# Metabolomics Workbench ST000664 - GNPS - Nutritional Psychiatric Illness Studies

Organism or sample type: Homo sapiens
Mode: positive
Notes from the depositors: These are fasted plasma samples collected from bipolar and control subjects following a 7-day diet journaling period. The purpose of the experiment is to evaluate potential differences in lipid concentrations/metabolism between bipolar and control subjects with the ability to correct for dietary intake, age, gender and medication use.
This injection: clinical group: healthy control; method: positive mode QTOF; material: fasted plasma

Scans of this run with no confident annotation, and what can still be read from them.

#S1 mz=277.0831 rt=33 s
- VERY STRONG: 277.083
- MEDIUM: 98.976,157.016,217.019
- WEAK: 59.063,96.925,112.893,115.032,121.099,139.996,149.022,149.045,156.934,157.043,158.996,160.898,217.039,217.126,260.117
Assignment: Reads as metal adduct ion. Confidence 0.54.

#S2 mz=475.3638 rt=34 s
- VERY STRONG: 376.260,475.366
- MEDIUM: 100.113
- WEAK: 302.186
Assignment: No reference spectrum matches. Ranked ion formulas (unconfirmed): C27H47N4O3+ (score 0.15, explains 95%). Small ions: 100.113 C6H14N+.

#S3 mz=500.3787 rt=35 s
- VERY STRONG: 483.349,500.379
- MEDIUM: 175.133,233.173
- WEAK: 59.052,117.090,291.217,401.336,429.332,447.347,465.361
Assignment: Ion formula C24H54NO9+; adduct and structure open. A better scan would help confirm this.

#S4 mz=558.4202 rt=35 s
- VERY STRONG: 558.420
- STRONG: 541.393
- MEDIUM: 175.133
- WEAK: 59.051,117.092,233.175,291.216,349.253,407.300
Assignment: Tentatively PPG (9), CC(O)COC(C)COC(C)COC(C)COC(C)COC(C)COC(C)COC(C)COC(C)CO (C27H56O10, [M+NH4]+). Confidence 0.67.
Chance of each structure for C27H56O10 [M+NH4]+: PPG (9), CC(O)COC(C)COC(C)COC(C)COC(C)COC(C)COC(C)COC(C)COC(C)CO 67% | not listed 33%

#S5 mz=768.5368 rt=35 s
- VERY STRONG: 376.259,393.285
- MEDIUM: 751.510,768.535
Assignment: Tentatively CC(C)(C)C(=O)Nc1cc(NC(=O)C(C)(C)C)cc(NC(=O)C(C)(C)C)c1 (C21H33N3O3, [2M+NH4]+). This ion alone may not settle the call. Confidence 0.52.

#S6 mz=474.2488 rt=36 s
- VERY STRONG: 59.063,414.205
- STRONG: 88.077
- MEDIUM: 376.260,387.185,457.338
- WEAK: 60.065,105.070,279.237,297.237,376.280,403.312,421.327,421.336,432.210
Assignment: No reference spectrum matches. Formula: undetermined. Small ions: 105.070 C8H9+, 88.077 C4H10NO+.

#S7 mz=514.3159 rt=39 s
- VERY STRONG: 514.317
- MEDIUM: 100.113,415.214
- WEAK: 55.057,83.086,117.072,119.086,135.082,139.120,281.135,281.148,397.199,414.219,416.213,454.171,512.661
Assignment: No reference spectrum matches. Formula: undetermined. Small ions: 119.086 C9H11+, 100.113 C6H14N+, 83.086 C6H11+.

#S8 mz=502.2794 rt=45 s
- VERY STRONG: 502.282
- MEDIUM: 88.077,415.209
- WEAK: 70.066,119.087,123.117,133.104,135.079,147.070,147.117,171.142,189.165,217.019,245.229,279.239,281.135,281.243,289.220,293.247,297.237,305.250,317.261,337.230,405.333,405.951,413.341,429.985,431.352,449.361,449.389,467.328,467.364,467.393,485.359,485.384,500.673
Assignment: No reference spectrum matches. Formula: undetermined. Small ions: 119.087 C9H11+, 88.077 C4H10NO+, 70.066 C4H8N+.

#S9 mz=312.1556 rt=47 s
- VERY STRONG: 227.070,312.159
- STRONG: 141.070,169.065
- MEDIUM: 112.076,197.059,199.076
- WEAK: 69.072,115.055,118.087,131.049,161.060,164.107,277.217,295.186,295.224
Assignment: Fragments: 227.070 C14H11O3+, 169.065 C12H9O+. Likely Piperettine, O=C(C=CC=CC=Cc1ccc2c(c1)OCO2)N1CCCCC1 (C19H21NO3, [M+H]+). Likely class: Benzodioxoles. Confidence 0.71.
Chance of each structure for C19H21NO3 [M+H]+: Piperettine, O=C(C=CC=CC=Cc1ccc2c(c1)OCO2)N1CCCCC1 71% | not listed 29%

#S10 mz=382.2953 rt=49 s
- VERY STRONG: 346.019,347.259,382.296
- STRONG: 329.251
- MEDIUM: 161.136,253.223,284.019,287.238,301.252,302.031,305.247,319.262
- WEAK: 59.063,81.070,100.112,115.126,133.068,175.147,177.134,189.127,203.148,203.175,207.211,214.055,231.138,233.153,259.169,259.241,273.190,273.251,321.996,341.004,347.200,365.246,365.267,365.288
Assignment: Ion formula C22H40NO4+; adduct and structure open.

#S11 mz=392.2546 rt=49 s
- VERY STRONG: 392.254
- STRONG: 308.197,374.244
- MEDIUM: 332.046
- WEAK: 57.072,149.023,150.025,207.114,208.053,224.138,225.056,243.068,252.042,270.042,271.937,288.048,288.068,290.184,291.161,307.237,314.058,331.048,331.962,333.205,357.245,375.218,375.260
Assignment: C21H34N3O4+; most likely C21H33N3O4 as [M+H]+. No structure assigned. A better scan would help confirm this. Confidence 0.72.
Chance of each structure for C21H33N3O4 [M+H]+: CC(C)(C)C(=O)Nc1cc(NC(=O)C(C)(C)C)c(O)c(NC(=O)C(C)(C)C)c1 (in silico) 12% | not listed 88%

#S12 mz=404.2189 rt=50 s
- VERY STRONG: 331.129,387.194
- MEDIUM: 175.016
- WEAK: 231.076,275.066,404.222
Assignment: Reads as metal adduct ion. Confidence 0.57.

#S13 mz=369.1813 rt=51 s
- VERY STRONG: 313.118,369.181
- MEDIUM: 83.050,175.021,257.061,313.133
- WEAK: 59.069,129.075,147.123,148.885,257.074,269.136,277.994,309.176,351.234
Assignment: Tentative composition C21H25N2O4+. A better scan would help confirm this. Confidence 0.72.

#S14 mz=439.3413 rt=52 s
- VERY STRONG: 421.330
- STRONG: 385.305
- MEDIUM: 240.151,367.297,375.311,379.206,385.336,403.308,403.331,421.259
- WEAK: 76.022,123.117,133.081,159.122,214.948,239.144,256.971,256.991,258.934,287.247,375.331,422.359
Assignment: Tentative composition C26H47O5+. A better scan would help confirm this. Confidence 0.77.

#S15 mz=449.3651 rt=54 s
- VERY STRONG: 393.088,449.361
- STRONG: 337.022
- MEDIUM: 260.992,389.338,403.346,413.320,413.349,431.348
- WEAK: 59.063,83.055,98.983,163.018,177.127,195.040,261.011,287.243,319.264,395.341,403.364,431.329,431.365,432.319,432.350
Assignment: Tentative composition C28H49O4+. A better scan would help confirm this.

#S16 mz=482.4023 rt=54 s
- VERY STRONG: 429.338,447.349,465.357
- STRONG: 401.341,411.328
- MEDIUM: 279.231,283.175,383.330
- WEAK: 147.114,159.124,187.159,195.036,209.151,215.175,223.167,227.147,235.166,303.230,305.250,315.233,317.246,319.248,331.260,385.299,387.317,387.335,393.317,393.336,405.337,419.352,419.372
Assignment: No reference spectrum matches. Ranked ion formulas (unconfirmed): C32H52NO2+ (score 0.33, explains 75%).
